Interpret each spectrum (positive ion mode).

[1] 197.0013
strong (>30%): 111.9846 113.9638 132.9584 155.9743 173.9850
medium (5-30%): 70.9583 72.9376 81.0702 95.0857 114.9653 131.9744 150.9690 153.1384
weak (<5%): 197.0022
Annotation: Likely inorganic or metal-containing ion. Estimated probability 0.80. tR 9.4 min.

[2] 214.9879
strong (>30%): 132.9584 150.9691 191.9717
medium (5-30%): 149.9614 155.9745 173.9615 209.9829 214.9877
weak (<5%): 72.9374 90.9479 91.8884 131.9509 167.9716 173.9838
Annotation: Likely inorganic or metal-containing ion. Estimated probability 0.80. tR 9.6 min.

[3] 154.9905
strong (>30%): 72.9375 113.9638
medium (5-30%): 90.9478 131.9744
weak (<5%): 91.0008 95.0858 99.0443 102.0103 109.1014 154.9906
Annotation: Likely inorganic or metal-containing ion. Estimated probability 0.80. tR 9.8 min.

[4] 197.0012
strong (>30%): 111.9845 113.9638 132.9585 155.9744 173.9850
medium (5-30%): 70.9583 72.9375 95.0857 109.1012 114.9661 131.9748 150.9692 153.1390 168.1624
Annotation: Likely inorganic or metal-containing ion. Estimated probability 0.80. tR 10.0 min.

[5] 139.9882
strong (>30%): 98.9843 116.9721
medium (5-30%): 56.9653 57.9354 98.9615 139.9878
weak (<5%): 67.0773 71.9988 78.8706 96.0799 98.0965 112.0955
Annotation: Likely inorganic or metal-containing ion. Estimated probability 0.80. tR 10.1 min.

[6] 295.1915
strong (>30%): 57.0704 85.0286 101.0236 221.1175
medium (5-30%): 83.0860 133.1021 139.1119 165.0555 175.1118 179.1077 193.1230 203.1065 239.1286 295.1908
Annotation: Ion C17H27O4+, likely [M+H]+ of C17H26O4; structure open. Estimated probability 0.88. tR 10.2 min.
Peak formulas, by exact mass: 57.0704 = C4H9+; 83.0860 = C6H11+; 85.0286 = C4H5O2+; 101.0236 = C4H5O3+; 133.1021 = C10H13+; 139.1119 = C9H15O+; 165.0555 = C9H9O3+; 175.1118 = C12H15O+; 179.1077 = C11H15O2+; 193.1230 = C12H17O2+; 221.1175 = C13H17O3+; 239.1286 = C13H19O4+; 295.1908 = C17H27O4+ precursor

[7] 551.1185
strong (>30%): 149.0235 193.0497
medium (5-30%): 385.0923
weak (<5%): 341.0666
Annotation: [M+H]+ of C28H22O12, probably O=C(O)c1ccc(C(=O)OCCOC(=O)c2ccc(C(=O)OCCOC(=O)c3ccc(C(=O)O)cc3)cc2)cc1. Estimated probability 0.74. tR 10.3 min.
Peak formulas, by exact mass: 149.0235 = C8H5O3+; 193.0497 = C10H9O4+; 385.0923 = C20H17O8+
Possible structures for C28H22O12 [M+H]+ (probability): O=C(O)c1ccc(C(=O)OCCOC(=O)c2ccc(C(=O)OCCOC(=O)c3ccc(C(=O)O)cc3)cc2)cc1 0.74; none of these 0.26

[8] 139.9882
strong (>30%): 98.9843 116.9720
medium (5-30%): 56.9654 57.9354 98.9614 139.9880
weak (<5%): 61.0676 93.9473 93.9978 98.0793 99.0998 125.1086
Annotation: Likely inorganic or metal-containing ion. Estimated probability 0.80. tR 10.4 min.

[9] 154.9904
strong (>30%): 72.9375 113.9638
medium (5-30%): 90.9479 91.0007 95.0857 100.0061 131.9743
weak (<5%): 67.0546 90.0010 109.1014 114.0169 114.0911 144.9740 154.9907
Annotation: Likely inorganic or metal-containing ion. Estimated probability 0.80. tR 10.6 min.

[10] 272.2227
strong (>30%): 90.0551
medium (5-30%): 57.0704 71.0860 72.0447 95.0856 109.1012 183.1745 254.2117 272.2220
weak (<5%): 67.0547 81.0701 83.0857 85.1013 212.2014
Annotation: Likely 2-(dodecanoylamino)propanoic acid, CCCCCCCCCCCC(=O)NC(C)C(=O)O or a close isomer (C15H29NO3, [M+H]+). Estimated probability 0.80. tR 10.6 min.
Peak formulas, by exact mass: 57.0704 = C4H9+; 71.0860 = C5H11+; 72.0447 = C3H6NO+; 90.0551 = C3H8NO2+; 95.0856 = C7H11+; 109.1012 = C8H13+; 183.1745 = C12H23O+; 254.2117 = C15H28NO2+; 272.2220 = C15H30NO3+ precursor
Possible structures for C15H29NO3 [M+H]+ (probability): 2-(dodecanoylamino)propanoic acid, CCCCCCCCCCCC(=O)NC(C)C(=O)O 0.39; N-Dodecanoyl-N-methylglycine, CCCCCCCCCCCC(=O)N(C)CC(=O)O 0.17; none of these 0.44

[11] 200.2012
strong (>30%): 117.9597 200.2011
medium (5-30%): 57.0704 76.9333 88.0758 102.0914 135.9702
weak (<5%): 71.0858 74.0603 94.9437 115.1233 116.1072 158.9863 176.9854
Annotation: Ion C12H26NO+, likely [M+H]+ of C12H25NO; structure open. tR 10.8 min.

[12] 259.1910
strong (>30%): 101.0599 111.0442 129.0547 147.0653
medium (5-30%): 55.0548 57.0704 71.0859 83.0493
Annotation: Likely Mono(2-ethylhexyl) adipate, CCCCC(CC)COC(=O)CCCCC(=O)O or a close isomer (C14H26O4, [M+H]+). Likely class: Fatty Acyls. Estimated probability 0.83. tR 10.8 min.
Peak formulas, by exact mass: 55.0548 = C4H7+; 57.0704 = C4H9+; 71.0859 = C5H11+; 83.0493 = C5H7O+; 101.0599 = C5H9O2+; 111.0442 = C6H7O2+; 129.0547 = C6H9O3+; 147.0653 = C6H11O4+
Possible structures for C14H26O4 [M+H]+ (probability): Mono(2-ethylhexyl) adipate, CCCCC(CC)COC(=O)CCCCC(=O)O 0.40; Diisobutyl adipate, CC(C)COC(=O)CCCCC(=O)OCC(C)C 0.04; none of these 0.56

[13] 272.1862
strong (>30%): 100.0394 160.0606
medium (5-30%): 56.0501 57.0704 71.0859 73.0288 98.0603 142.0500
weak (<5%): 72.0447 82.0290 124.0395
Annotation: Ion C14H26NO4+, likely [M+H]+ of C14H25NO4; structure open. Estimated probability 0.84. tR 10.8 min.
Peak formulas, by exact mass: 56.0501 = C3H6N+; 57.0704 = C4H9+; 71.0859 = C5H11+; 73.0288 = C3H5O2+; 98.0603 = C5H8NO+; 100.0394 = C4H6NO2+; 142.0500 = C6H8NO3+; 160.0606 = C6H10NO4+

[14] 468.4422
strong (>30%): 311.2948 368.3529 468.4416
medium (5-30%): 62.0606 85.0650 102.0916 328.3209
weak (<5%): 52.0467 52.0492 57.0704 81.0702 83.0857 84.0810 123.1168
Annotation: Likely CCCCCCCCCCCCCCCCCC(=O)OCCN1C(C)(C)CC(O)CC1(C)C or a close isomer (C29H57NO3, [M+H]+). Likely class: Fatty Acyls. Estimated probability 0.72. tR 10.8 min.
Peak formulas, by exact mass: 62.0606 = C2H8NO+; 84.0810 = C5H10N+; 85.0650 = C5H9O+; 102.0916 = C5H12NO+; 123.1168 = C9H15+; 311.2948 = C20H39O2+; 328.3209 = C20H42NO2+; 368.3529 = C23H46NO2+; 468.4416 = C29H58NO3+ precursor
Possible structures for C29H57NO3 [M+H]+ (probability): CCCCCCCCCCCCCCCCCC(=O)OCCN1C(C)(C)CC(O)CC1(C)C 0.72; none of these 0.28

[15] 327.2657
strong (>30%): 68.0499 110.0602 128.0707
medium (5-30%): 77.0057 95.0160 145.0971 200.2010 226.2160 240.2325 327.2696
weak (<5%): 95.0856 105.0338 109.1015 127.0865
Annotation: Ranked ion formulas (unconfirmed): C18H35N2O3+ (86% of fragment height). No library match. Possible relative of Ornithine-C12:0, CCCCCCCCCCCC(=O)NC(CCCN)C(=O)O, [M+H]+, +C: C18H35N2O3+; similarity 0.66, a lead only. tR 11.0 min.

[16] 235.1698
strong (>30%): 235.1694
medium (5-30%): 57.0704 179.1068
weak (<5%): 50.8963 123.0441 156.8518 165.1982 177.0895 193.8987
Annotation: [M+H]+ of C15H22O2, probably 3,5-Ditert-butyl-4-hydroxybenzaldehyde, CC(C)(C)c1cc(C=O)cc(C(C)(C)C)c1O. Estimated probability 0.88. tR 11.0 min.
Peak formulas, by exact mass: 57.0704 = C4H9+; 123.0441 = C7H7O2+; 179.1068 = C11H15O2+; 235.1694 = C15H23O2+ precursor
Possible structures for C15H22O2 [M+H]+ (probability): 3,5-Ditert-butyl-4-hydroxybenzaldehyde, CC(C)(C)c1cc(C=O)cc(C(C)(C)C)c1O 0.88; 3,5-Di-tert-butylsalicylaldehyde, CC(C)(C)c1cc(C=O)c(O)c(C(C)(C)C)c1 0.06; none of these 0.06

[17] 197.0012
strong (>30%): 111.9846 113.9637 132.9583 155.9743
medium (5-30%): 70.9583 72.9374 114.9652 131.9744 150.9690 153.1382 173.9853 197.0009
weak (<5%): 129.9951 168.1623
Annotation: Likely inorganic or metal-containing ion. Estimated probability 0.80. tR 11.0 min.

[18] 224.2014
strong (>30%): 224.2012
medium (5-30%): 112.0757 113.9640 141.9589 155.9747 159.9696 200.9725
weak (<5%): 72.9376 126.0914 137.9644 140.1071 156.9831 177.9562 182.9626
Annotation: Tentative composition C14H26NO+. tR 11.1 min.

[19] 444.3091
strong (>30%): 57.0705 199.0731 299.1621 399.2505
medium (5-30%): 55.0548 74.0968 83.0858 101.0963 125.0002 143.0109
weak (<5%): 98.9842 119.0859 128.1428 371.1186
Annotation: Ion C20H47NO7P+, likely [M+NH4]+ of C20H43O7P; structure open. Estimated probability 0.88. tR 11.1 min.
Peak formulas, by exact mass: 55.0548 = C4H7+; 57.0705 = C4H9+; 83.0858 = C6H11+; 98.9842 = H4O4P+; 101.0963 = C6H13O+; 125.0002 = C2H6O4P+; 143.0109 = C2H8O5P+; 199.0731 = C6H16O5P+; 299.1621 = C12H28O6P+; 399.2505 = C18H40O7P+

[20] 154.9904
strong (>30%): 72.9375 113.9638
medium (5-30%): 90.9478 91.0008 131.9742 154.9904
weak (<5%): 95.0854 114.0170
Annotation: Likely inorganic or metal-containing ion. Estimated probability 0.80. tR 11.2 min.

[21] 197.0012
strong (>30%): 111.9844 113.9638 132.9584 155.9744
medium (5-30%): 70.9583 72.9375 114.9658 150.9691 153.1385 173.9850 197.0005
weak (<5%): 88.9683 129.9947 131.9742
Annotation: Likely inorganic or metal-containing ion. Estimated probability 0.80. tR 11.4 min.

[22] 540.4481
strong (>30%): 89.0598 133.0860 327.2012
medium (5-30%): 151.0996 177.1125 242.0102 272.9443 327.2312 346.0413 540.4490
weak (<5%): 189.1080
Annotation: Tentatively CCCCCCCCCCCCCCOCCOCCOCCOCCOCCOCCOCCO or a related isomer (C28H58O8, [M+NH4]+). Likely class: Organooxygen compounds. Estimated probability 0.60. tR 11.4 min.
Peak formulas, by exact mass: 327.2012 = C14H31O8+; 540.4490 = C28H62NO8+ precursor
Possible structures for C28H58O8 [M+NH4]+ (probability): CCCCCCCCCCCCCCOCCOCCOCCOCCOCCOCCOCCO 0.60; none of these 0.40

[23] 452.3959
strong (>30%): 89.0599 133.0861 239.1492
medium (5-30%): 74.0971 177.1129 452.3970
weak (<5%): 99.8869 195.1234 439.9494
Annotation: Likely CCCCCCCCCCCCCCOCCOCCOCCOCCOCCO or a close isomer (C24H50O6, [M+NH4]+). Estimated probability 0.74. tR 11.4 min.
Peak formulas, by exact mass: 239.1492 = C10H23O6+; 452.3970 = C24H54NO6+ precursor
Possible structures for C24H50O6 [M+NH4]+ (probability): CCCCCCCCCCCCCCOCCOCCOCCOCCOCCO 0.74; none of these 0.26

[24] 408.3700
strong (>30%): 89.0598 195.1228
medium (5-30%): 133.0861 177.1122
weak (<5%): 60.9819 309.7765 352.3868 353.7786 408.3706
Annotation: Ion C22H50NO5+, likely [M+NH4]+ of C22H46O5; structure open. Estimated probability 0.84. tR 11.4 min.
Peak formulas, by exact mass: 195.1228 = C8H19O5+; 408.3706 = C22H50NO5+ precursor
Possible structures for C22H46O5 [M+NH4]+ (probability): 2-[2-[2-(2-tetradecoxyethoxy)ethoxy]ethoxy]ethanol, CCCCCCCCCCCCCCOCCOCCOCCOCCO 0.30; CCCCCCCCCCCCC(C)OCCOCCOCCOCCO (in silico) 0.03; none of these 0.67

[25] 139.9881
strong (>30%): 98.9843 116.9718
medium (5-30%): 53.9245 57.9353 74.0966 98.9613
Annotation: Likely inorganic or metal-containing ion. Estimated probability 0.80. tR 11.4 min.

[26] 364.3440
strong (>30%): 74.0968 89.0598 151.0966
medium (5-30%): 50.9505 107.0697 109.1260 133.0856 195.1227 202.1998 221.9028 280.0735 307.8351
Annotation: Tentative composition C20H46NO4+. Estimated probability 0.80. tR 11.4 min.
Peak formulas, by exact mass: 107.0697 = C4H11O3+; 151.0966 = C6H15O4+

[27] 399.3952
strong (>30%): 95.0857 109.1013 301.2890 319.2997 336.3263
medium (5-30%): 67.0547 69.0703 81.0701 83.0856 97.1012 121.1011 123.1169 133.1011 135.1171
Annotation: Ranked ion formulas (unconfirmed): C24H51N2O2+ (83% of fragment height). If right, neutral C24H50N2O2, [M+H]+. Under C24H51N2O2+: assigned ions: 336.3263 C22H42NO+, 135.1171 C10H15+, 133.1011 C10H13+, 123.1169 C9H15+, 121.1011 C9H13+, 109.1013 C8H13+, 97.1012 C7H13+, 95.0857 C7H11+, 83.0856 C6H11+, 81.0701 C6H9+, 69.0703 C5H9+, 67.0547 C5H7+. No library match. tR 11.6 min.

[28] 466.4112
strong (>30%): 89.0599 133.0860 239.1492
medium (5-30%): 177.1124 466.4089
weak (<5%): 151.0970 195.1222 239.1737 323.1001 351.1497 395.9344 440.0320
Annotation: Ion C25H56NO6+, likely [M+NH4]+ of C25H52O6; structure open. Estimated probability 0.89. tR 11.6 min.
Peak formulas, by exact mass: 239.1492 = C10H23O6+; 466.4089 = C25H56NO6+ precursor
Possible structures for C25H52O6 [M+NH4]+ (probability): CCCCCCCCCCCCCCCOCCOCCOCCOCCOCCO 0.29; CCCCCCCCCCCCCC(C)OCCOCCOCCOCCOCCO (in silico) 0.06; none of these 0.65

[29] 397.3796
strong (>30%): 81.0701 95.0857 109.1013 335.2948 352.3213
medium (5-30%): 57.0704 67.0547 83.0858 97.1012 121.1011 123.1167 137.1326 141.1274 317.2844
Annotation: Neutral losses: C2H7N to 352.3213. Ranked ion formulas (unconfirmed): C24H49N2O2+ (79% of fragment height). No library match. tR 11.7 min.

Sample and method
MS platform: Q Exactive
Study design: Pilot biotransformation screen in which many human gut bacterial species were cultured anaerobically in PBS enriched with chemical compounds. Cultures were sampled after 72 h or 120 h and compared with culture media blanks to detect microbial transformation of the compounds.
Run details: extract: methanol-water 1:1; method: reverse phase C18, positive mode, Q Exactive; run type: medium control; time: 120 h; medium: PBS 1x enriched with chemical compounds; setting: anaerobic
Title: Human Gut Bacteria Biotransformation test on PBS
